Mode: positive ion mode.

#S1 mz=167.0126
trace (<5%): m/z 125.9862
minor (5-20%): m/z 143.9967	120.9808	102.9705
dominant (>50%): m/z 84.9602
Likely inorganic or metal-containing ion. It comes off at 122 s.

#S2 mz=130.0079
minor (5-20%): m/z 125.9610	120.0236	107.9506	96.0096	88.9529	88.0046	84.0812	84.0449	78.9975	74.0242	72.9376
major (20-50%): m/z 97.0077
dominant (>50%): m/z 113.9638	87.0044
No confident formula. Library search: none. It comes off at 136 s.

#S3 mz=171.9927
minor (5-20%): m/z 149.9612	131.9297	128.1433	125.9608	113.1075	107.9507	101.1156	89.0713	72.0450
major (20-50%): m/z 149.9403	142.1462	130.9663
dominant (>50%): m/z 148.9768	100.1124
Likely inorganic or metal-containing ion. It comes off at 124 s.

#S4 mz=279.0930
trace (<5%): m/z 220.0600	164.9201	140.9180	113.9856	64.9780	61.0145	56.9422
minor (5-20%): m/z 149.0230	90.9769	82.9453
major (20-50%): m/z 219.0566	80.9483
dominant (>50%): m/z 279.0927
Tentative composition C18H16OP+. A better scan would help confirm this. It comes off at 140 s.

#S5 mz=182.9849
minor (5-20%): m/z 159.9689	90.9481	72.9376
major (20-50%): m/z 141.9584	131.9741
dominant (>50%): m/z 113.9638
Likely inorganic or metal-containing ion. It comes off at 138 s.

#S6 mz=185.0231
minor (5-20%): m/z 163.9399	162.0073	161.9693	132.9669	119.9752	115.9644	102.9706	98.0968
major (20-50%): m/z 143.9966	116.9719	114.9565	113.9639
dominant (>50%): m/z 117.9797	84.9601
Likely inorganic or metal-containing ion. It comes off at 143 s.

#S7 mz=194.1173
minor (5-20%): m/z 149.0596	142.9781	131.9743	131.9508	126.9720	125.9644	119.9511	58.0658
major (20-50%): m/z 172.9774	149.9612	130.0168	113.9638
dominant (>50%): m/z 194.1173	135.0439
Neutral losses: C2H7N to 149.0596, C3H9N to 135.0439. Ion formula C11H16NO2+; adduct and structure open. A better scan would help confirm this. Much of the strong signal is not assigned to this ion. It comes off at 163 s.

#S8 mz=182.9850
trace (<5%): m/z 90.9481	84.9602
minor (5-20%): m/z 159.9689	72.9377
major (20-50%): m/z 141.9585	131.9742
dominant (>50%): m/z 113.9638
Likely inorganic or metal-containing ion. It comes off at 159 s.

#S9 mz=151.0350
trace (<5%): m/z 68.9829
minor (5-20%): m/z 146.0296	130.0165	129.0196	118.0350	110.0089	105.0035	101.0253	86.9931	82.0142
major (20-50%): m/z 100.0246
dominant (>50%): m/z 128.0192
Likely magnesium adduct ion: MgC5H7N2O2+. It comes off at 141 s.

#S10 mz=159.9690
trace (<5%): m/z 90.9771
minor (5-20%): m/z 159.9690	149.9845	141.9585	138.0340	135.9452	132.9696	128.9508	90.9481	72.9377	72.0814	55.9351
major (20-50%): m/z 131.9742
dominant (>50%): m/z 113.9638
Likely inorganic or metal-containing ion. It comes off at 149 s.

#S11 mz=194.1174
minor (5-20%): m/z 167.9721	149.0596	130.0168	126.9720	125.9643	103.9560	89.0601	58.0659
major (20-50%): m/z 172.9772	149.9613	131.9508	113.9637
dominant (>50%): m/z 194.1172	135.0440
Neutral losses: C2H7N to 149.0596, C3H9N to 135.0440. Ion formula C11H16NO2+; adduct and structure open. A better scan would help confirm this. Much of the strong signal is not assigned to this ion. It comes off at 143 s.

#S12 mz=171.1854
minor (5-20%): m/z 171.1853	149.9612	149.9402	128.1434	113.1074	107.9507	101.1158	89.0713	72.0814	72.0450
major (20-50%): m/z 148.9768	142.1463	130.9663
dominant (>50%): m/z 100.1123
Ion C10H23N2+, likely [M+H]+ of C10H22N2; structure open. It comes off at 127 s.
Ranked candidates for C10H22N2 [M+H]+: N,N,N',N'-tetraethylethene-1,2-diamine, CCN(C=CN(CC)CC)CC, p=0.17; other, p=0.83

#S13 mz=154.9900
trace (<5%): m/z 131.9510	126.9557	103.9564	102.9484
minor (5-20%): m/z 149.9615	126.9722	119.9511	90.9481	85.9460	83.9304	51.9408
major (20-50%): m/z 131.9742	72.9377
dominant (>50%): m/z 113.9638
Likely inorganic or metal-containing ion. It comes off at 128 s.

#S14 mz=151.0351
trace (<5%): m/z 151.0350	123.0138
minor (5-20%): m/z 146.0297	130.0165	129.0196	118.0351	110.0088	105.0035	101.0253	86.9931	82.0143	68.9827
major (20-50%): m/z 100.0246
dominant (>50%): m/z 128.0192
Likely magnesium adduct ion: MgC5H7N2O2+. It comes off at 120 s.

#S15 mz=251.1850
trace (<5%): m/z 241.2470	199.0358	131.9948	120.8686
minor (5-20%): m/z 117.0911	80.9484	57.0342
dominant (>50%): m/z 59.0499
Tentatively Tetrapropylene glycol, CC(O)COC(C)COC(C)COC(C)CO (C12H26O5, [M+H]+). It comes off at 163 s.
Ranked candidates for C12H26O5 [M+H]+: Tetrapropylene glycol, CC(O)COC(C)COC(C)COC(C)CO, p=0.51; CC(O)COC(C)COCC(C)OCC(C)O, p=0.06; 1-[2-[2-(2-hydroxypropoxy)propoxy]propoxy]propan-2-ol, CC(O)COCC(C)OCC(C)OCC(C)O, p=0.05; CC(O)COCC(C)OC(C)COCC(C)O, p=0.05; 3-[3-[3-(3-hydroxypropoxy)propoxy]propoxy]propan-1-ol, OCCCOCCCOCCCOCCCO, p=0.05; other, p=0.28

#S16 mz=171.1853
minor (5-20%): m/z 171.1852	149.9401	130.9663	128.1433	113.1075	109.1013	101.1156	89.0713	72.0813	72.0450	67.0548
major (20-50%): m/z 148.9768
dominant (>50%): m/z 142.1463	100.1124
Ion C10H23N2+, likely [M+H]+ of C10H22N2; structure open. It comes off at 148 s.
Ranked candidates for C10H22N2 [M+H]+: N,N,N',N'-tetraethylethene-1,2-diamine, CCN(C=CN(CC)CC)CC, p=0.17; other, p=0.83

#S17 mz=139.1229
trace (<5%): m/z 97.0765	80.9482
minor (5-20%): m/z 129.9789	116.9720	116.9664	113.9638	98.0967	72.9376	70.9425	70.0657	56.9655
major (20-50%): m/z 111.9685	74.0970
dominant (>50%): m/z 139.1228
Neutral losses: C3H6 to 97.0765. Tentative composition C8H15N2+. This spectrum alone may not be enough to confirm it. It comes off at 155 s.

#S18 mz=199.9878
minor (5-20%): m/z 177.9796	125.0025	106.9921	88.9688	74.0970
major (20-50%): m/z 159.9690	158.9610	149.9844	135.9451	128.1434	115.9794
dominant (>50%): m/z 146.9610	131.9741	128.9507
Likely inorganic or metal-containing ion. It comes off at 162 s.

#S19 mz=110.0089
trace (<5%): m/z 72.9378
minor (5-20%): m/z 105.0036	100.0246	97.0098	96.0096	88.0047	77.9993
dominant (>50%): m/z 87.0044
Likely magnesium adduct ion: MgC3H4NO2+. It comes off at 147 s.

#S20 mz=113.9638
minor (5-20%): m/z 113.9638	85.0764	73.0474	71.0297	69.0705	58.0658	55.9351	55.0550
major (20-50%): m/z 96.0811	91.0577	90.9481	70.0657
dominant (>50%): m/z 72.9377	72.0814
Likely iron adduct ion: FeC2H4NO+. A better scan would help confirm this. It comes off at 135 s.

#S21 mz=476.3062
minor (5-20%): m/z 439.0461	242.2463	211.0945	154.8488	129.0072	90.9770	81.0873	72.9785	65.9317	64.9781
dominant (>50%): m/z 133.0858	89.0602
[M+NH4]+ of C20H42O11, probably decaethylene glycol, OCCOCCOCCOCCOCCOCCOCCOCCOCCOCCO. It comes off at 154 s.
Ranked candidates for C20H42O11 [M+NH4]+: decaethylene glycol, OCCOCCOCCOCCOCCOCCOCCOCCOCCOCCO, p=0.81; COC(COCCOCCOCCOCCOCCOCCOCCOCCO)OC, p=0.04; other, p=0.15

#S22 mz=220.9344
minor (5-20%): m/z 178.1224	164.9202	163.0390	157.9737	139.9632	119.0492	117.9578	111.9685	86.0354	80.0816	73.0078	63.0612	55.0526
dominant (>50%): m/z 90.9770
Likely inorganic or metal-containing ion. It comes off at 137 s.

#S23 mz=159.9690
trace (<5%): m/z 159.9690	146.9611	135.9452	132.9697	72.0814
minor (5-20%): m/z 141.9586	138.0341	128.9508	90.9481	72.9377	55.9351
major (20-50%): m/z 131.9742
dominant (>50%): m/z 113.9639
Likely inorganic or metal-containing ion. It comes off at 118 s.

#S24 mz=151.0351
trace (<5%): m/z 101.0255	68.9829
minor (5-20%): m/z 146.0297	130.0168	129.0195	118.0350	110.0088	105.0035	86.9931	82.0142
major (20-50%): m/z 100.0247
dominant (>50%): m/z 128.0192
Likely magnesium adduct ion: MgC5H7N2O2+. It comes off at 161 s.

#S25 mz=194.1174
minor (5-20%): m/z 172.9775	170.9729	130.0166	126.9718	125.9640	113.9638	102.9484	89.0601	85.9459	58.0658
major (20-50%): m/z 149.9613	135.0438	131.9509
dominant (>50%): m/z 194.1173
Neutral losses: C3H9N to 135.0438. Ion formula C11H16NO2+; adduct and structure open. A better scan would help confirm this. It comes off at 122 s.

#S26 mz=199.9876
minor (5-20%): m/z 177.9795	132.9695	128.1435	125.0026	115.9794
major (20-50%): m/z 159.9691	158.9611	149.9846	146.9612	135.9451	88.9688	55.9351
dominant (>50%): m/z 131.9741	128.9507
Likely inorganic or metal-containing ion. It comes off at 141 s.

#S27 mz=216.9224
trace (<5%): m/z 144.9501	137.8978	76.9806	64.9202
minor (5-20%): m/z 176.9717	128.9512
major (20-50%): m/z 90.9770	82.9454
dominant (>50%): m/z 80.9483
Likely salt cluster ion: C2O2ClF3Na3+. It comes off at 132 s.

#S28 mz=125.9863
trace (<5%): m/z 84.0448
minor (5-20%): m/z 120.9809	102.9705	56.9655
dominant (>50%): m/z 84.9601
Likely calcium adduct ion: CaC3H4NO2+. It comes off at 158 s.

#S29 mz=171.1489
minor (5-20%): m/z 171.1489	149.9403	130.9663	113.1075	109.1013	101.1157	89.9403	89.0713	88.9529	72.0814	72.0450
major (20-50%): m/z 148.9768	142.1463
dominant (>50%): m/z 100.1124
Ion C9H19N2O+, likely [M+H]+ of C9H18N2O; structure open. It comes off at 136 s.

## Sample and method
MS platform: Q Exactive
Run details: run type: blank
Study: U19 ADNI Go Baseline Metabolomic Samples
